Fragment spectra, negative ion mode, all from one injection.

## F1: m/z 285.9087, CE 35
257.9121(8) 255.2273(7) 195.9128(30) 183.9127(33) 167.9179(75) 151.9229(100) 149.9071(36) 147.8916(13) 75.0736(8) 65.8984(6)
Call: Likely inorganic or metal-containing ion. (p = 0.80). RT 3.6 min.

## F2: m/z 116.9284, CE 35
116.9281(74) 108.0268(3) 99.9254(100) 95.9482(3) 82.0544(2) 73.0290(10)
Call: Likely inorganic or metal-containing ion. (p = 0.65). RT 3.7 min.

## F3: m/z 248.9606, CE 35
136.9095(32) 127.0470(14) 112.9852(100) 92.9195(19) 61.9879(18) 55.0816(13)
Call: Likely inorganic or metal-containing ion. A better scan would help confirm this. (p = 0.78). RT 3.7 min.

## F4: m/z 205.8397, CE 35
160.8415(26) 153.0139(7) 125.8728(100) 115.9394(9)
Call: Likely inorganic or metal-containing ion. A better scan would help confirm this. (p = 0.78). RT 3.7 min.

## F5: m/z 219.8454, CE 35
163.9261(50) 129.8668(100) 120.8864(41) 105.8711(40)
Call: Likely inorganic or metal-containing ion. (p = 0.65). RT 3.7 min.

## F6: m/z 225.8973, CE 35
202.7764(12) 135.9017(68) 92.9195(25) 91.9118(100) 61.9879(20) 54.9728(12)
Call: Likely inorganic or metal-containing ion. (p = 0.80). RT 3.7 min.

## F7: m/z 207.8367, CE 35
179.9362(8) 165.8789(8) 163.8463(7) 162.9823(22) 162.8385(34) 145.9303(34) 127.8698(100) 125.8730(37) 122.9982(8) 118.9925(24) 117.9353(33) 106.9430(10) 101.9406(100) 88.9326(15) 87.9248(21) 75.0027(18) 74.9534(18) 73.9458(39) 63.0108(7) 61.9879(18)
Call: Likely inorganic or metal-containing ion. (p = 0.80) The spectrum may be mixed. RT 3.7 min.

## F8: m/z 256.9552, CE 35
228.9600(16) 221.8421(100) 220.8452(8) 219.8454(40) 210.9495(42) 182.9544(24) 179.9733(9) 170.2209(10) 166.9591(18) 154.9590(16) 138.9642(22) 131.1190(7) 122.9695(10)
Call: Likely inorganic or metal-containing ion. (p = 0.80). RT 3.7 min.

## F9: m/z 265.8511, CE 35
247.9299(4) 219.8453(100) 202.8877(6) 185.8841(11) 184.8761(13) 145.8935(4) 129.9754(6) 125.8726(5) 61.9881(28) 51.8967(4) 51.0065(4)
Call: Likely inorganic or metal-containing ion. (p = 0.80). RT 3.7 min.

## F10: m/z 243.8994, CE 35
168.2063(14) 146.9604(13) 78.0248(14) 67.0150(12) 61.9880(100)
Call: Likely inorganic or metal-containing ion. A better scan would help confirm this. (p = 0.78). RT 3.7 min.

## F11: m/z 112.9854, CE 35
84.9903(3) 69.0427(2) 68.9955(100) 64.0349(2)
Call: Tentatively Trifluoroacetic acid, O=C(O)C(F)(F)F (C2HF3O2, [M-H]-). (p = 0.51). RT 3.7 min.
Peak assignments: 68.9955 = CF3- (loss of CO2)
Ranked candidates for C2HF3O2 [M-H]-: Trifluoroacetic acid, O=C(O)C(F)(F)F: 0.51; something else: 0.49

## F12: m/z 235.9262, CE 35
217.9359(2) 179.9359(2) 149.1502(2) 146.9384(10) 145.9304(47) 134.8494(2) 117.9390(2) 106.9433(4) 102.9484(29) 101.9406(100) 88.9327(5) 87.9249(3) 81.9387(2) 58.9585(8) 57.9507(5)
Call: Likely inorganic or metal-containing ion. (p = 0.80). RT 3.7 min.

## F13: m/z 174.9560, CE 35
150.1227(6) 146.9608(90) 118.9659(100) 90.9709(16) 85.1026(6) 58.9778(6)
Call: Probably not a sample metabolite as such: calcium adduct ion, CaC3H3O6-. (p = 0.89). RT 3.7 min.

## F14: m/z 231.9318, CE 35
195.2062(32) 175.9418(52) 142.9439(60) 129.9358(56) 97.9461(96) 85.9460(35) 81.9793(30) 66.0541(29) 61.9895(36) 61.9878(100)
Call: Likely inorganic or metal-containing ion. (p = 0.80). RT 3.7 min.

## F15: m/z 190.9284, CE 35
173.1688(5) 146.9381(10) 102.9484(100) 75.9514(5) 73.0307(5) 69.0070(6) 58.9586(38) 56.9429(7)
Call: Likely inorganic or metal-containing ion. (p = 0.80). RT 3.7 min.

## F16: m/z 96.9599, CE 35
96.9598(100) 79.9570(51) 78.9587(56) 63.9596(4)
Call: Likely inorganic or metal-containing ion. A better scan would help confirm this. (p = 0.78). RT 3.7 min.

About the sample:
Organism or sample type: Vibrio cholerae
Mass spectrometer: Thermo Fusion Orbitrap
Study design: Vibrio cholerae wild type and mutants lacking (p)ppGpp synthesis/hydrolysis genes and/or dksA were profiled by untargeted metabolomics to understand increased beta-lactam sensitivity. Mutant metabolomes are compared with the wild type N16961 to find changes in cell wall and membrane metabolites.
Material: bacterial cells
Method: rp neg
Strain: N16961 background
Sample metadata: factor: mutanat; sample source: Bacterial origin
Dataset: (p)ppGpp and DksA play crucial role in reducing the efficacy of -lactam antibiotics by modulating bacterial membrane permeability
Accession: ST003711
